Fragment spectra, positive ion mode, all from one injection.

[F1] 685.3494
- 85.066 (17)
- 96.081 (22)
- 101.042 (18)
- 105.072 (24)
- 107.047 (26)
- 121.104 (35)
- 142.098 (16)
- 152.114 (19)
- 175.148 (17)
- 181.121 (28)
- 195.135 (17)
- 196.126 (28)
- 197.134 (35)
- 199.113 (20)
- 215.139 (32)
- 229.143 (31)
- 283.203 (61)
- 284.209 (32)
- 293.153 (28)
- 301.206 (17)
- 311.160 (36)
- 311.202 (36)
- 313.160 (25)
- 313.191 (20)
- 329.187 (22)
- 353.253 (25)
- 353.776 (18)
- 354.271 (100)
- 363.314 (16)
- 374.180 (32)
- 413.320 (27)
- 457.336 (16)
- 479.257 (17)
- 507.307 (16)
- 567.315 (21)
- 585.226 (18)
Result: Ion formula probably C40H49N2O8+. This ion alone may not settle the call. Confidence 0.66. Retention 9.9 min.
Fragment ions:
96.081 = C6H10N+
175.148 = C13H19+
181.121 = C11H17O2+
215.139 = C10H19N2O3+
229.143 = C12H21O4+
283.203 = C20H27O+
293.153 = C20H21O2+
311.160 = C15H23N2O5+
313.191 = C19H25N2O2+
329.187 = C24H25O+
353.253 = C17H37O7+
374.180 = C17H28NO8+
413.320 = C31H41+
479.257 = C33H35O3+
567.315 = C33H45NO7+•

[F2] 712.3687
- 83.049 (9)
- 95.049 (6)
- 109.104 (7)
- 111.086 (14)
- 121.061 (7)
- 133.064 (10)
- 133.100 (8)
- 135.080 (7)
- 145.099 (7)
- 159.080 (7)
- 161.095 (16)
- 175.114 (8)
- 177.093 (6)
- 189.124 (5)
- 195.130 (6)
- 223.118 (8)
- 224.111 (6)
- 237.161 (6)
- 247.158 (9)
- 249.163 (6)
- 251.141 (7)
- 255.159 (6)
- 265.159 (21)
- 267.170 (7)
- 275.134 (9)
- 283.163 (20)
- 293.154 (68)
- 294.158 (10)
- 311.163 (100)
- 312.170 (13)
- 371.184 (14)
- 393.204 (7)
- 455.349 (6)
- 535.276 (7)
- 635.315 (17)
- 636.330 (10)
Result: Fragments with one fitting formula: 83.049 C5H7O+. No formula scored well. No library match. Retention 10.0 min.

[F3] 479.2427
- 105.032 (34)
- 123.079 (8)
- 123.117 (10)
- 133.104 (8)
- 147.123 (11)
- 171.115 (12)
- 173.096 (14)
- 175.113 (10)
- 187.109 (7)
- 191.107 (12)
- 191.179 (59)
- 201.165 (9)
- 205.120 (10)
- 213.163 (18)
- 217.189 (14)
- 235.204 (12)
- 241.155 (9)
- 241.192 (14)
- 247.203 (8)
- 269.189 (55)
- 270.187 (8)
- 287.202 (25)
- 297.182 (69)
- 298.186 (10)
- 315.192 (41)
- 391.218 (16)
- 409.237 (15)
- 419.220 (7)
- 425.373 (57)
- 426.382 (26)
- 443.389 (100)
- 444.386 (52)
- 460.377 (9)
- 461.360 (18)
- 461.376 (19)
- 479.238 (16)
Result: Ion formula probably C29H35O6+. Retention 9.8 min.

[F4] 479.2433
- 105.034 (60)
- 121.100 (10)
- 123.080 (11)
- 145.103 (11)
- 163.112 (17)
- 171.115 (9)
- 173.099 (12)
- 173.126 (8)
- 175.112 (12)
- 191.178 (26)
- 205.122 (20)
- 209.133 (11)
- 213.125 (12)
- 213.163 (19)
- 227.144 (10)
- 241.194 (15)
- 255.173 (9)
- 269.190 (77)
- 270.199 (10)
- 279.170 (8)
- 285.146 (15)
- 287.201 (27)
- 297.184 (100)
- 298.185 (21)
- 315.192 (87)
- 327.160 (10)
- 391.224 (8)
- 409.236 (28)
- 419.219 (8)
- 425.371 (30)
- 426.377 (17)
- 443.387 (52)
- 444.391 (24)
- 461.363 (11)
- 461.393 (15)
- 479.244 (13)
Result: Ion formula probably C29H35O6+. Confidence 0.81. Retention 9.9 min.
Fragment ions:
105.034 = C7H5O+
123.080 = C8H11O+
163.112 = C11H15O+
175.112 = C12H15O+
191.178 = C14H23+
205.122 = C13H17O2+
209.133 = C16H17+
213.163 = C16H21+
241.194 = C18H25+
255.173 = C18H23O+
269.190 = C19H25O+
285.146 = C18H21O3+
287.201 = C19H27O2+
297.184 = C20H25O2+
315.192 = C20H27O3+
327.160 = C20H23O4+
391.224 = C26H31O3+
409.236 = C26H33O4+
419.219 = C27H31O4+
479.244 = C29H35O6+ (precursor)
Structure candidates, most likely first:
CC(=O)OC1C(C)=CC23C(=O)C(C=C(C)C(OC(=O)c4ccccc4)C12O)C1C(CC3C)C1(C)C as [M+H]+ 0.13
CC(=O)OC12CC(C)C(OC(=O)c3ccccc3)C1C=C(C)C(O)CC(=O)C(C)(C)C=CC(C)C2=O as [M+H-H2O]+ 0.13
something else 0.74

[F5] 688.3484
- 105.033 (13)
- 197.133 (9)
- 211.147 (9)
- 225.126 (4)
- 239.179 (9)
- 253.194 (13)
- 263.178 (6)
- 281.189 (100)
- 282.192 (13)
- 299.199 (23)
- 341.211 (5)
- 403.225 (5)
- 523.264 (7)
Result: Ion formula probably C41H46N5O5+. Confidence 0.56. Retention 10.1 min.
Fragment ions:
105.033 = C7H5O+
197.133 = C15H17+
211.147 = C16H19+
225.126 = C16H17O+
239.179 = C18H23+
253.194 = C19H25+
263.178 = C20H23+
281.189 = C20H25O+
299.199 = C20H27O2+
341.211 = C22H29O3+
403.225 = C27H31O3+
523.264 = C38H35O2+

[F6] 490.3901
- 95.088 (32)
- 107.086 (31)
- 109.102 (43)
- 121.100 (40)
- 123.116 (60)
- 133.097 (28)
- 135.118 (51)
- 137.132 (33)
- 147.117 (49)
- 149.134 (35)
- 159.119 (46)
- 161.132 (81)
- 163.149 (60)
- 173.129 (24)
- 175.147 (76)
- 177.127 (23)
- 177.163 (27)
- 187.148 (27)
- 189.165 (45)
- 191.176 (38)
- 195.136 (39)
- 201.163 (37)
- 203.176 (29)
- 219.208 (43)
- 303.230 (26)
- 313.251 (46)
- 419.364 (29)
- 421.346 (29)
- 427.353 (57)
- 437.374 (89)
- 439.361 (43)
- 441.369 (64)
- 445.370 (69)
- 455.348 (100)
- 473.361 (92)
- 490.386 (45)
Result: Ion formula probably C30H52NO4+. Confidence 0.85. Retention 10.3 min.
Fragment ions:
107.086 = C8H11+
123.116 = C9H15+
137.132 = C10H17+
147.117 = C11H15+
161.132 = C12H17+
163.149 = C12H19+
175.147 = C13H19+
177.127 = C12H17O+
177.163 = C13H21+
187.148 = C14H19+
201.163 = C15H21+
303.230 = C20H31O2+
313.251 = C22H33O+
427.353 = C29H47O2+
455.348 = C30H47O3+
473.361 = C30H49O4+
490.386 = C30H52NO4+ (precursor)

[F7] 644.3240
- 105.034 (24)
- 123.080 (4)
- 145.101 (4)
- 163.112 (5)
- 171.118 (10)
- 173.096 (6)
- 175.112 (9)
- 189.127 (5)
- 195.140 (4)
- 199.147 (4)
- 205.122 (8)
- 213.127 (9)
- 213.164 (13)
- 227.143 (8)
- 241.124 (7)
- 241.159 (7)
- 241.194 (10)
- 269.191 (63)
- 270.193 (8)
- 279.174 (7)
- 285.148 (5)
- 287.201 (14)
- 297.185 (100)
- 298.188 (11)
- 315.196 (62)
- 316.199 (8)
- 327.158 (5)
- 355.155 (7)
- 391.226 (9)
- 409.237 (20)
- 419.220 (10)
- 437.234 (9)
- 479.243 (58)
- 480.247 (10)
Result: C38H46NO8+; most likely C38H42O8 as [M+NH4]+. No structure assigned. Confidence 0.80. Retention 9.9 min.
Fragment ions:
105.034 = C7H5O+
123.080 = C8H11O+
145.101 = C11H13+
163.112 = C11H15O+
173.096 = C12H13O+
189.127 = C13H17O+
199.147 = C15H19+
205.122 = C13H17O2+
213.127 = C15H17O+
213.164 = C16H21+
227.143 = C16H19O+
241.159 = C17H21O+
241.194 = C18H25+
279.174 = C20H23O+
285.148 = C18H21O3+
287.201 = C19H27O2+
297.185 = C20H25O2+
315.196 = C20H27O3+
327.158 = C20H23O4+
355.155 = C21H23O5+
391.226 = C26H31O3+
409.237 = C26H33O4+
419.220 = C27H31O4+
479.243 = C29H35O6+

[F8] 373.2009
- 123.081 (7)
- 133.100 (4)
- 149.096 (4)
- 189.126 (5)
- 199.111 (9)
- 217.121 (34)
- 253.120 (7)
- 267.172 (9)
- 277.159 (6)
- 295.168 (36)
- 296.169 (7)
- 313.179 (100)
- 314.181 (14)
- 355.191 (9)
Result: C22H29O5+; most likely C22H28O5 as [M+H]+. No structure assigned. Confidence 0.83. Retention 10.3 min.
Fragment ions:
123.081 = C8H11O+
149.096 = C10H13O+
189.126 = C13H17O+
199.111 = C14H15O+
217.121 = C14H17O2+
253.120 = C17H17O2+
267.172 = C19H23O+
277.159 = C20H21O+
295.168 = C20H23O2+
313.179 = C20H25O3+
355.191 = C22H27O4+

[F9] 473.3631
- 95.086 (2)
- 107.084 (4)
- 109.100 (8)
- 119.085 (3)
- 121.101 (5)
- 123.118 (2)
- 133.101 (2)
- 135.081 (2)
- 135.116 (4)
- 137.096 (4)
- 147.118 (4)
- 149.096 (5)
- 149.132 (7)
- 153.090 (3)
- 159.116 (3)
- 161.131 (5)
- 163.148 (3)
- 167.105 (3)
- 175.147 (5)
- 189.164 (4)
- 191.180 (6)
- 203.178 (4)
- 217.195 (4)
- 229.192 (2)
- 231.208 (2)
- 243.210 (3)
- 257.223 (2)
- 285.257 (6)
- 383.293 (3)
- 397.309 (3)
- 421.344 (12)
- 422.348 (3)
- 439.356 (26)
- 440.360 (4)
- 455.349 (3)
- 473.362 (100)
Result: Ion formula C30H49O4+; adduct and structure open. Confidence 1.00. Retention 10.3 min.
Fragment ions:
95.086 = C7H11+
107.084 = C8H11+
109.100 = C8H13+
119.085 = C9H11+
135.081 = C9H11O+
135.116 = C10H15+
137.096 = C9H13O+
149.096 = C10H13O+
149.132 = C11H17+
153.090 = C9H13O2+
159.116 = C12H15+
161.131 = C12H17+
163.148 = C12H19+
175.147 = C13H19+
189.164 = C14H21+
191.180 = C14H23+
203.178 = C15H23+
217.195 = C16H25+
243.210 = C18H27+
285.257 = C21H33+
383.293 = C26H39O2+
397.309 = C27H41O2+
455.349 = C30H47O3+
473.362 = C30H49O4+ (precursor)

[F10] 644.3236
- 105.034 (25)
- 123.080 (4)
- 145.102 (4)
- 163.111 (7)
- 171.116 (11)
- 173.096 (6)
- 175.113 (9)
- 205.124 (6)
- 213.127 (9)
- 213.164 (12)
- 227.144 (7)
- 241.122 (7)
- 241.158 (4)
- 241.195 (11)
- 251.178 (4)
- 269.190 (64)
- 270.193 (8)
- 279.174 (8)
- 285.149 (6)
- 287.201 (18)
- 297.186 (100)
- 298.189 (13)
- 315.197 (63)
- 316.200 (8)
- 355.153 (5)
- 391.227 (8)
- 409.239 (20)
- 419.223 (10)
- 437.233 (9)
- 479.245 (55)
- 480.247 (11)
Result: Ion formula probably C38H46NO8+. Confidence 0.80. Retention 9.9 min.
Fragment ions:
105.034 = C7H5O+
123.080 = C8H11O+
163.111 = C11H15O+
171.116 = C13H15+
173.096 = C12H13O+
213.127 = C15H17O+
213.164 = C16H21+
227.144 = C16H19O+
241.122 = C16H17O2+
241.158 = C17H21O+
241.195 = C18H25+
251.178 = C19H23+
269.190 = C19H25O+
279.174 = C20H23O+
285.149 = C18H21O3+
287.201 = C19H27O2+
297.186 = C20H25O2+
315.197 = C23H25N+•
355.153 = C21H23O5+
391.227 = C26H31O3+
409.239 = C29H31NO+•
479.245 = C32H33NO3+•

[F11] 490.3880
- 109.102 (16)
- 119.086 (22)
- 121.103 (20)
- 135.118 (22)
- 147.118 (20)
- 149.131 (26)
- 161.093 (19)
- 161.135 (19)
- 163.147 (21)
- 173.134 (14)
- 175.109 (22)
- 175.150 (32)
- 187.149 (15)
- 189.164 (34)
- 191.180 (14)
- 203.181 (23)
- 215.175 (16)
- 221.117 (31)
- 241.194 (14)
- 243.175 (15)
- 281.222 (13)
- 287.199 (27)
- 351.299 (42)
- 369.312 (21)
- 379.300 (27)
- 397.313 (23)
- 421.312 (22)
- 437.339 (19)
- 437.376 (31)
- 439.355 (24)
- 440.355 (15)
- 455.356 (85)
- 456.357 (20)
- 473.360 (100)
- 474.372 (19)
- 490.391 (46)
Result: Ion formula C30H52NO4+; adduct and structure open. Retention 10.0 min.

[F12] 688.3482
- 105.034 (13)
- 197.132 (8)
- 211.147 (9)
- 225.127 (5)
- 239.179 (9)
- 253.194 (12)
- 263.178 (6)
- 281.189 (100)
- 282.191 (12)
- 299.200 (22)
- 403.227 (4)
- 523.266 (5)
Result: Ion formula probably C41H46N5O5+. Confidence 0.56. Retention 10.2 min.
Fragment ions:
105.034 = C7H5O+
197.132 = C15H17+
211.147 = C16H19+
225.127 = C16H17O+
239.179 = C18H23+
253.194 = C19H25+
263.178 = C20H23+
281.189 = C20H25O+
299.200 = C20H27O2+
403.227 = C27H31O3+
523.266 = C32H35N4O3+

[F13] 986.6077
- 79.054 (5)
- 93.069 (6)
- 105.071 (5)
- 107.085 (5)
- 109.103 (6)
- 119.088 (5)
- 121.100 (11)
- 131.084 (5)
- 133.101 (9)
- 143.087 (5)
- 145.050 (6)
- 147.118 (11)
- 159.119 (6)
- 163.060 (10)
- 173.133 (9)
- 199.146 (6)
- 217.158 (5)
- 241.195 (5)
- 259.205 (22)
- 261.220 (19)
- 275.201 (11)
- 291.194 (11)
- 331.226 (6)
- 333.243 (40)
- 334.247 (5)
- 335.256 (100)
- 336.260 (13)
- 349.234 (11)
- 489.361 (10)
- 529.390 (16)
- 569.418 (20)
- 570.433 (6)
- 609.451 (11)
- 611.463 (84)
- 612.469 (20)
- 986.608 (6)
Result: Fragments with one fitting formula: 173.133 C13H17+, 93.069 C7H9+. No formula scored well. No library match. Retention 10.4 min.

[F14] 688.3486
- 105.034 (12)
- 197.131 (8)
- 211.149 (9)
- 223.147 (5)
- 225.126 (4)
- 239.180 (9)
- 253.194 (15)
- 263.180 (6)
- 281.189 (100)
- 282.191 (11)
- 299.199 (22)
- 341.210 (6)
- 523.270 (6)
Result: Ion formula probably C41H46N5O5+. Confidence 0.56. Retention 10.0 min.
Fragment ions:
105.034 = C7H5O+
197.131 = C15H17+
211.149 = C16H19+
223.147 = C17H19+
225.126 = C16H17O+
239.180 = C18H23+
253.194 = C19H25+
263.180 = C20H23+
281.189 = C20H25O+
299.199 = C20H27O2+
341.210 = C22H29O3+

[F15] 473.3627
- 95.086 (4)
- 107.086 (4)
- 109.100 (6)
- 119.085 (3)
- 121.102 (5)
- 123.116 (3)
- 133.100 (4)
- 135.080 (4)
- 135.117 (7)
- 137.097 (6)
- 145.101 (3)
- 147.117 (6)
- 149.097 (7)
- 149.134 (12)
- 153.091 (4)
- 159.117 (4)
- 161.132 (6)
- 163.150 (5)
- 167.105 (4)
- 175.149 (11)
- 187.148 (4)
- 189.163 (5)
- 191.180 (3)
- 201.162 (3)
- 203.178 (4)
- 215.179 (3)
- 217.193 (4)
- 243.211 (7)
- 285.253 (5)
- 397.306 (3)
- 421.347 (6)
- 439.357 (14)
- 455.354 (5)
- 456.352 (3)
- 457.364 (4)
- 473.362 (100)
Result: C30H49O4+; most likely C30H48O4 as [M+H]+. No structure assigned. Confidence 0.75. Retention 10.2 min.
Fragment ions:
95.086 = C7H11+
107.086 = C8H11+
109.100 = C8H13+
119.085 = C9H11+
123.116 = C9H15+
135.080 = C9H11O+
135.117 = C10H15+
137.097 = C9H13O+
145.101 = C11H13+
147.117 = C11H15+
153.091 = C9H13O2+
159.117 = C12H15+
161.132 = C12H17+
187.148 = C14H19+
189.163 = C14H21+
201.162 = C15H21+
203.178 = C15H23+
215.179 = C16H23+
217.193 = C16H25+
243.211 = C18H27+
473.362 = C30H49O4+ (precursor)

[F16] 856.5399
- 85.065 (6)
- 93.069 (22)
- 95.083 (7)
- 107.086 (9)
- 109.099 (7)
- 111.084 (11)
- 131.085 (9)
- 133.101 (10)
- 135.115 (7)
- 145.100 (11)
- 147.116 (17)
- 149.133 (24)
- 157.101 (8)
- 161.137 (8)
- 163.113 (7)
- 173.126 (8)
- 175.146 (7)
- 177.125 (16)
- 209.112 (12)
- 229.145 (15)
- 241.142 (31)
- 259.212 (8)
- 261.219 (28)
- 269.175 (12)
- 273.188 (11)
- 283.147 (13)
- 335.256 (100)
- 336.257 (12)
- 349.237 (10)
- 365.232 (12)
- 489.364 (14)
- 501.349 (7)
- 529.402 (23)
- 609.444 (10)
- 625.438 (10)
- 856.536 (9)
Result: Fragments with one fitting formula: 157.101 C12H13+, 147.116 C11H15+, 145.100 C11H13+, 131.085 C10H11+, 107.086 C8H11+, 93.069 C7H9+, 85.065 C5H9O+. No formula scored well. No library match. Retention 10.1 min.

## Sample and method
Source given for the study: eudicotyledons
Mass spectrometer: Maxis II q-TOF
Preparation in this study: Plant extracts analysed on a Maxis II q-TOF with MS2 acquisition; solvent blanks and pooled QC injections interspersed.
Title: Various plant parts
Tags: Euphorbia, LC-MS
MassIVE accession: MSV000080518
